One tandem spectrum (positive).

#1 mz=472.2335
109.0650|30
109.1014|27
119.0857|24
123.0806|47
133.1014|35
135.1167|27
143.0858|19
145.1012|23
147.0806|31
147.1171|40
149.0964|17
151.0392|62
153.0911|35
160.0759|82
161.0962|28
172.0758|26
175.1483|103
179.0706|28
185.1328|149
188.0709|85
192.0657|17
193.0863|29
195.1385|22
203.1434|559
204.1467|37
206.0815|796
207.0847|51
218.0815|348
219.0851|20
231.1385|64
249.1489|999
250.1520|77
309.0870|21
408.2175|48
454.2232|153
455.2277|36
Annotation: Ion formula probably C26H34NO7+. Confidence 0.81. RT = 311 s.
Peaks: 123.0806: C8H11O+ | 151.0392: C8H7O3+ | 160.0759: C10H10NO+ | 175.1483: C13H19+ | 185.1328: C14H17+ | 188.0709: C11H10NO2+ | 203.1434: C14H19O+ | 206.0815: C11H12NO3+ | 218.0815: C12H12NO3+ | 231.1385: C15H19O2+ | 249.1489: C15H21O3+ | 408.2175: C25H30NO4+ (loss of CH2O2 + H2O) | 454.2232: C26H32NO6+ (loss of H2O)

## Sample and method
Source: Streptomyces sp.
Mass spectrometer: Q Exactive
Method: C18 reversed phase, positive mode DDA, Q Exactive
Extract: methanol
Time: 14 days
Medium: ISP-2 agar
Material: culture extract
Data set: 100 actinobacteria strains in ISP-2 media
